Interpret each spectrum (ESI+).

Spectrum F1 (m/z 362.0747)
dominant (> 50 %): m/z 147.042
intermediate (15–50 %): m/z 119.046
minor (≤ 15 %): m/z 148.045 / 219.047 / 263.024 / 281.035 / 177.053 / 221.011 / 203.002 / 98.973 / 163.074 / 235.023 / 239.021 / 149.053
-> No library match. Formula: undetermined. It comes off at 2.9 min.

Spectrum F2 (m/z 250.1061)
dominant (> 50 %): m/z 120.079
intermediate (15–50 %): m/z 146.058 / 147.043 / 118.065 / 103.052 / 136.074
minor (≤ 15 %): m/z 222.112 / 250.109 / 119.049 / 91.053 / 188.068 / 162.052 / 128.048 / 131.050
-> Likely formula C13H15NO4 ([M+H]+, ion C13H16NO4+). (p = 0.82). It comes off at 3.2 min.
Possible structures for C13H15NO4 [M+H]+ (probability): Alloc-Phe, C=CCOC(=O)NC(Cc1ccccc1)C(=O)O: 20% | CC1(C)OCc2cc(C3CNC(=O)O3)ccc2O1: 11% | not listed: 69%
Assigned peaks: m/z 91.053 C7H7+ | m/z 103.052 C8H7+ | m/z 118.065 C8H8N+ | m/z 119.049 C8H7O+ | m/z 120.079 C8H10N+ | m/z 128.048 C9H6N+ | m/z 136.074 C8H10NO+ | m/z 146.058 C9H8NO+ | m/z 147.043 C9H7O2+ | m/z 162.052 C9H8NO2+ | m/z 188.068 C11H10NO2+ | m/z 222.112 C12H16NO3+

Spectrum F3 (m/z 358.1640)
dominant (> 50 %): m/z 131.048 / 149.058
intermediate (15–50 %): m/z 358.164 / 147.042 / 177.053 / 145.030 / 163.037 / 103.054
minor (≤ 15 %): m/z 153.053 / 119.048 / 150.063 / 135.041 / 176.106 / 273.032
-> Tentative composition C20H24NO5+. (p = 0.78). It comes off at 3.3 min.
Assigned peaks: m/z 103.054 C8H7+ | m/z 119.048 C8H7O+ | m/z 135.041 C8H7O2+ | m/z 147.042 C9H7O2+ | m/z 149.058 C9H9O2+ | m/z 153.053 C8H9O3+ | m/z 163.037 C9H7O3+ | m/z 176.106 C11H14NO+ | m/z 177.053 C10H9O3+ | m/z 358.164 C20H24NO5+ (precursor)

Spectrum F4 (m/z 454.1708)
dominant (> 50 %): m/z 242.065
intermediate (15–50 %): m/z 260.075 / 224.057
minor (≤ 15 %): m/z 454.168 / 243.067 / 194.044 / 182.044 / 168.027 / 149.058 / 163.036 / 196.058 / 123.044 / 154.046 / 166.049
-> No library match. Formula candidates: C18H32NO10S+ (97% of fragment height). It comes off at 3.3 min.

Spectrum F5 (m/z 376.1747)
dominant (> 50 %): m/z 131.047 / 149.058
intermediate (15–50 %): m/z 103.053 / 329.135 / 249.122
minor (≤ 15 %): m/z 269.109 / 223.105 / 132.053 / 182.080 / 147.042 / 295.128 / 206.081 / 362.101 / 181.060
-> Tentative composition C20H26NO6+. This ion alone may not settle the call. (p = 0.72). It comes off at 3.4 min.
Assigned peaks: m/z 103.053 C8H7+ | m/z 147.042 C9H7O2+ | m/z 149.058 C9H9O2+ | m/z 182.080 C9H12NO3+ | m/z 206.081 C11H12NO3+ | m/z 249.122 C18H17O+ | m/z 295.128 C19H19O3+ | m/z 329.135 C19H21O5+

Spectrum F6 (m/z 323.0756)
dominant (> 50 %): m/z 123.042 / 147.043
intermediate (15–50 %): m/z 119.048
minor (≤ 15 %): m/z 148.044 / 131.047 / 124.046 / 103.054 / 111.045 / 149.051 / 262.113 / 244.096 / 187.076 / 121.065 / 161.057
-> Tentative composition C15H15O8+. (p = 0.85). It comes off at 3.4 min.
Assigned peaks: m/z 119.048 C8H7O+ | m/z 147.043 C9H7O2+

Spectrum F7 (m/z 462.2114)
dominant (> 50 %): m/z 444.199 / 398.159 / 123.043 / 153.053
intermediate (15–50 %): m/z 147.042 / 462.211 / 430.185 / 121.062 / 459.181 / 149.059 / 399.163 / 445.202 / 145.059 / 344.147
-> Tentative composition C24H32NO8+. (p = 0.57). It comes off at 3.4 min.
Assigned peaks: m/z 121.062 C8H9O+ | m/z 147.042 C9H7O2+ | m/z 149.059 C9H9O2+ | m/z 153.053 C8H9O3+ | m/z 344.147 C19H22NO5+ | m/z 398.159 C22H24NO6+ | m/z 430.185 C23H28NO7+ | m/z 444.199 C24H30NO7+ | m/z 462.211 C24H32NO8+ (precursor)

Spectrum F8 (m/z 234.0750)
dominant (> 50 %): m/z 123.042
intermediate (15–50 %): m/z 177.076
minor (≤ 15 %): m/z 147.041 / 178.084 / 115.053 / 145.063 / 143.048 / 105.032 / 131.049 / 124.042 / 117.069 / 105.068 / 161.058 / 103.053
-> Tentative composition C12H12NO4+. (p = 0.59). It comes off at 3.4 min.
Assigned peaks: m/z 105.032 C7H5O+ | m/z 115.053 C9H7+ | m/z 143.048 C10H7O+ | m/z 145.063 C10H9O+ | m/z 147.041 C9H7O2+ | m/z 178.084 C10H12NO2+

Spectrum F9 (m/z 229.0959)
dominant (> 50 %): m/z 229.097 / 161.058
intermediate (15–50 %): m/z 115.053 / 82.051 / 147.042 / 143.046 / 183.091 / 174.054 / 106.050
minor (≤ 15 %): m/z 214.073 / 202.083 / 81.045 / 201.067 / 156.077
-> Tentative composition C13H13N2O2+. (p = 0.86). It comes off at 3.5 min.
Assigned peaks: m/z 81.045 C4H5N2+ | m/z 115.053 C9H7+ | m/z 143.046 C10H7O+ | m/z 147.042 C9H7O2+ | m/z 156.077 C11H10N+ | m/z 161.058 C10H9O2+ | m/z 174.054 C10H8NO2+ | m/z 183.091 C12H11N2+ | m/z 202.083 C12H12NO2+ | m/z 229.097 C13H13N2O2+ (precursor)

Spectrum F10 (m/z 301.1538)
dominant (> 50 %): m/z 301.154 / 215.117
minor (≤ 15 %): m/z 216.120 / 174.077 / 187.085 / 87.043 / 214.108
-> Likely formula C17H20N2O3 ([M+H]+, ion C17H21N2O3+). (p = 0.78). It comes off at 3.6 min.
Assigned peaks: m/z 187.085 C11H11N2O+ | m/z 215.117 C13H15N2O+ | m/z 301.154 C17H21N2O3+ (precursor)

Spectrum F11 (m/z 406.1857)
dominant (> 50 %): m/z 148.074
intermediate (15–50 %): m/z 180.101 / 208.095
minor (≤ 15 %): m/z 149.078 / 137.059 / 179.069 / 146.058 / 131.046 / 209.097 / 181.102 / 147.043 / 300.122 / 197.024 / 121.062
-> Likely formula C21H27NO7 ([M+H]+, ion C21H28NO7+). (p = 0.79). It comes off at 3.6 min.
Assigned peaks: m/z 137.059 C8H9O2+ | m/z 146.058 C9H8NO+ | m/z 148.074 C9H10NO+ | m/z 179.069 C10H11O3+ | m/z 180.101 C10H14NO2+ | m/z 208.095 C11H14NO3+

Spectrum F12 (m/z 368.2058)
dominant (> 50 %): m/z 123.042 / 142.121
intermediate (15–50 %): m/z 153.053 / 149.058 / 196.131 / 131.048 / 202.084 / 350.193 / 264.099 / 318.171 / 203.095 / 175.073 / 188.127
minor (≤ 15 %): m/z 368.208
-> Tentative composition C19H30NO6+. (p = 0.83). It comes off at 3.6 min.
Assigned peaks: m/z 142.121 C8H16NO+ | m/z 149.058 C9H9O2+ | m/z 153.053 C8H9O3+ | m/z 175.073 C11H11O2+ | m/z 188.127 C9H18NO3+ | m/z 196.131 C11H18NO2+ | m/z 202.084 C12H12NO2+ | m/z 350.193 C19H28NO5+

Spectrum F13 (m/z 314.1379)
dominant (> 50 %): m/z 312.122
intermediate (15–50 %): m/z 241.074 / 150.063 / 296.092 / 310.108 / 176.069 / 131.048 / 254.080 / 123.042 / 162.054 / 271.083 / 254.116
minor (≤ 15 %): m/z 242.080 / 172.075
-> Tentative composition C18H20NO4+. It comes off at 3.6 min.

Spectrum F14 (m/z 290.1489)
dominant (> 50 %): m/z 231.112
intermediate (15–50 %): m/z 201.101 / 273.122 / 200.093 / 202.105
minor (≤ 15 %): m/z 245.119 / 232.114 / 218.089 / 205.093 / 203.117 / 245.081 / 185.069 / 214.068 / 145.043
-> Tentative composition C15H20N3O3+. (p = 0.51). It comes off at 3.7 min.
Assigned peaks: m/z 185.069 C11H9N2O+ | m/z 201.101 C12H13N2O+ | m/z 203.117 C12H15N2O+ | m/z 205.093 C11H13N2O2+ | m/z 218.089 C11H12N3O2+ | m/z 231.112 C13H15N2O2+ | m/z 273.122 C15H17N2O3+

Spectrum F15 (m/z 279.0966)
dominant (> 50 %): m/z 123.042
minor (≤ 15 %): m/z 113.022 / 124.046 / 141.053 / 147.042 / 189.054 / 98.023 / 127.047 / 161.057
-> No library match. Formula candidates: C13H15N2O5+ (91% of fragment height). If right, neutral C13H14N2O5, [M+H]+. Assuming C13H15N2O5+: fragments: 141.053 C7H9O3+, 113.022 C5H5O3+. It comes off at 3.7 min.

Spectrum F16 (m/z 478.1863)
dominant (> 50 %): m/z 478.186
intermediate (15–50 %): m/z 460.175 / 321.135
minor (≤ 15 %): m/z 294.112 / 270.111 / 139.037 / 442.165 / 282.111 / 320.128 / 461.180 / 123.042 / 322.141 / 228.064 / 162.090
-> Likely formula C27H27NO7 ([M+H]+, ion C27H28NO7+). (p = 0.81). It comes off at 3.7 min.
Assigned peaks: m/z 139.037 C7H7O3+ | m/z 162.090 C10H12NO+ | m/z 228.064 C13H10NO3+ | m/z 270.111 C16H16NO3+ | m/z 282.111 C17H16NO3+ | m/z 294.112 C18H16NO3+ | m/z 320.128 C20H18NO3+ | m/z 322.141 C20H20NO3+ | m/z 442.165 C27H24NO5+ | m/z 460.175 C27H26NO6+ | m/z 478.186 C27H28NO7+ (precursor)

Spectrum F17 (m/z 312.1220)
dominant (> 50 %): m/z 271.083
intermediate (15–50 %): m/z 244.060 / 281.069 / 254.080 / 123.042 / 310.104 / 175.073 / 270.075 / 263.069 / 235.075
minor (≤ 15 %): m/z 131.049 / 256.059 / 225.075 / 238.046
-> Composition C18H18NO4+; not identified further. This scan alone may not settle the call. (p = 0.98). It comes off at 3.8 min.
Possible structures for C18H19NO5 [M+H-H2O]+ (probability): N-trans-Feruloyloctopamine, COc1cc(C=CC(=O)NCC(O)c2ccc(O)cc2)ccc1O: 30% | not listed: 70%
Assigned peaks: m/z 175.073 C11H11O2+ | m/z 235.075 C16H11O2+ | m/z 238.046 C14H8NO3+ | m/z 244.060 C13H10NO4+ | m/z 254.080 C15H12NO3+ | m/z 256.059 C14H10NO4+ | m/z 263.069 C17H11O3+ | m/z 270.075 C15H12NO4+

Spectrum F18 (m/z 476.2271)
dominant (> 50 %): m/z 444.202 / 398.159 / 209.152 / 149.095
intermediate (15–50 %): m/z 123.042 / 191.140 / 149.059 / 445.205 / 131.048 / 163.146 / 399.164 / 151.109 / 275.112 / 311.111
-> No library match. Formula candidates: C25H34NO8+ (94% of fragment height). Losses from the precursor: CH4O to 444.202. It comes off at 3.9 min.

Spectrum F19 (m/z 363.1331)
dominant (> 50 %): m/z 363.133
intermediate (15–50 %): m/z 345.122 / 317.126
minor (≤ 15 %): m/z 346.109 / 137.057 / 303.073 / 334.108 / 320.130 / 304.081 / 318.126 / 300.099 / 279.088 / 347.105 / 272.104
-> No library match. Formula candidates: C18H23N2O4S+ (94% of fragment height). Losses from the precursor: H2O to 345.122, CH2O2 to 317.126. It comes off at 3.9 min.

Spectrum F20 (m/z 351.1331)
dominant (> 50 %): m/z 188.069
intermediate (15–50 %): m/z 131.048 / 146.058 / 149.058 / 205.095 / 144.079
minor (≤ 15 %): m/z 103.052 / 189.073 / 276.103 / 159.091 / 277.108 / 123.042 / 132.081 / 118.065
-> Likely formula C20H18N2O4 ([M+H]+, ion C20H19N2O4+). (p = 0.81). It comes off at 3.9 min.
Assigned peaks: m/z 103.052 C8H7+ | m/z 144.079 C10H10N+ | m/z 146.058 C9H8NO+ | m/z 149.058 C9H9O2+ | m/z 159.091 C10H11N2+ | m/z 188.069 C11H10NO2+ | m/z 205.095 C11H13N2O2+

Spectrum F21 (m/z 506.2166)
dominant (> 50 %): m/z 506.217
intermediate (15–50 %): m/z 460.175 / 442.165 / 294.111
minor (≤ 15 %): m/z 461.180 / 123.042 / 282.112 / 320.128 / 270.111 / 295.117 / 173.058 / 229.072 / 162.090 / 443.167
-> Tentative composition C29H32NO7+. (p = 0.65). It comes off at 4.0 min.
Assigned peaks: m/z 162.090 C10H12NO+ | m/z 173.058 C11H9O2+ | m/z 270.111 C16H16NO3+ | m/z 282.112 C17H16NO3+ | m/z 294.111 C18H16NO3+ | m/z 320.128 C20H18NO3+ | m/z 442.165 C27H24NO5+ | m/z 460.175 C27H26NO6+ | m/z 506.217 C29H32NO7+ (precursor)

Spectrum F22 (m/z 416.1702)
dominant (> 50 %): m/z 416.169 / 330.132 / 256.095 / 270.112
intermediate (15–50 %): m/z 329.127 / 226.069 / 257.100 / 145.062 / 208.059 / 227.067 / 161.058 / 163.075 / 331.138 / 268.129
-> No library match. Formula candidates: C22H26NO7+ (94% of fragment height). Assuming C22H26NO7+: main product ions: 330.132 C18H20NO5+, 270.112 C16H16NO3+, 268.129 C17H18NO2+, 256.095 C15H14NO3+, 227.067 C14H11O3+, 226.069 C10H12NO5+, 208.059 C10H10NO4+, 163.075 C10H11O2+, 161.058 C10H9O2+, 145.062 C10H9O+. Losses from the precursor: C6H10O4 to 270.112. It comes off at 4.1 min.

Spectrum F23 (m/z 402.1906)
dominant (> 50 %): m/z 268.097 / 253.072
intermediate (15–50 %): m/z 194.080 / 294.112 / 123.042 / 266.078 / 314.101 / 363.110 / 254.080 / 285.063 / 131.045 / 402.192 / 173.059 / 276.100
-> Likely formula C22H27NO6 ([M+H]+, ion C22H28NO6+). This scan alone may not settle the call. (p = 0.71). It comes off at 4.1 min.
Assigned peaks: m/z 173.059 C11H9O2+ | m/z 194.080 C10H12NO3+ | m/z 254.080 C15H12NO3+ | m/z 268.097 C16H14NO3+ | m/z 314.101 C17H16NO5+

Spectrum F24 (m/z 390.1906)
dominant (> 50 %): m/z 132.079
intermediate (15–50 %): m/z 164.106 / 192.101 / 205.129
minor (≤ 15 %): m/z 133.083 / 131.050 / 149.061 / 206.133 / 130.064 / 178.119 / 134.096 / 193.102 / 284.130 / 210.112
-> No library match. Formula candidates: C18H32NO6S+ (97% of fragment height). It comes off at 4.1 min.

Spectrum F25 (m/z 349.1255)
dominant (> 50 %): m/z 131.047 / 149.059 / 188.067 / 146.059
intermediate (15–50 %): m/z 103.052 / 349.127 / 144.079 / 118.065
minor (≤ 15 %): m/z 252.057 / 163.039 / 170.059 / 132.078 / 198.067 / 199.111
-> Likely formula C18H20O7 ([M+H]+, ion C18H21O7+). This scan alone may not settle the call. (p = 0.87). It comes off at 4.2 min.
Possible structures for C18H20O7 [M+H]+ (probability): 1,2-bis(4-hydroxy-3,5-dimethoxyphenyl)ethanone, COc1cc(CC(=O)c2cc(OC)c(O)c(OC)c2)cc(OC)c1O: 28% | COc1cc(OC)c2c(c1)OC(c1cc(O)c(O)c(OC)c1)C(O)C2: 4% | Machaerol C, COc1ccc(C2COc3c(cc(O)c(OC)c3O)C2)c(O)c1OC: 3% | not listed: 65%
Assigned peaks: m/z 103.052 C8H7+ | m/z 149.059 C9H9O2+ | m/z 199.111 C14H15O+ | m/z 349.127 C18H21O7+ (precursor)

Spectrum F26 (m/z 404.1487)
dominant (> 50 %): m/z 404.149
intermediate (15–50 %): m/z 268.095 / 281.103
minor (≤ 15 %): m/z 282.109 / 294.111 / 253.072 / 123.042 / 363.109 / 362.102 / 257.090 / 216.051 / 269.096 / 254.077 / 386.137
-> Likely formula C24H21NO5 ([M+H]+, ion C24H22NO5+). (p = 0.81). It comes off at 4.2 min.
Assigned peaks: m/z 254.077 C15H12NO3+ | m/z 257.090 C19H13O+ | m/z 268.095 C16H14NO3+ | m/z 282.109 C17H16NO3+ | m/z 294.111 C18H16NO3+ | m/z 362.102 C21H16NO5+ | m/z 386.137 C24H20NO4+ | m/z 404.149 C24H22NO5+ (precursor)

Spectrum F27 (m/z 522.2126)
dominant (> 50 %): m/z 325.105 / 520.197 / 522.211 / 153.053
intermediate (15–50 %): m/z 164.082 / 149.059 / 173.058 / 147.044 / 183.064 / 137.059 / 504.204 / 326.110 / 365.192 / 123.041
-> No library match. Formula candidates: C26H36NO8S+ (100% of fragment height); C20H37NNaO13+ (100% of fragment height). It comes off at 4.3 min.

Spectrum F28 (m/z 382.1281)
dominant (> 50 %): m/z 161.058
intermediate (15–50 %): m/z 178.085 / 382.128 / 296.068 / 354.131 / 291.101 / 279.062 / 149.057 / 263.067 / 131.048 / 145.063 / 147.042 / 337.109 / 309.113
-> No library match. Formula candidates: C18H24NO6S+ (100% of fragment height). Losses from the precursor: CO to 354.131. It comes off at 4.3 min.

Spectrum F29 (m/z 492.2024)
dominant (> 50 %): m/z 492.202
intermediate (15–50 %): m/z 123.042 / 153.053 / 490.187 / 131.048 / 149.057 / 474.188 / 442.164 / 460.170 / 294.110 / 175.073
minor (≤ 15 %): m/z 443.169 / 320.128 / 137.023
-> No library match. Formula candidates: C25H34NO7S+ (96% of fragment height). Losses from the precursor: H2O to 474.188, CH4O to 460.170. It comes off at 4.3 min.

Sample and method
Source given for the study: food metagenome
Acquired on: maXis
Run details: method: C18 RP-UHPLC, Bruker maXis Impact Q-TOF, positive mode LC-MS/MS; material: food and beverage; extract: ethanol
Title: Global Foodomics dataset 3500
Keywords: food
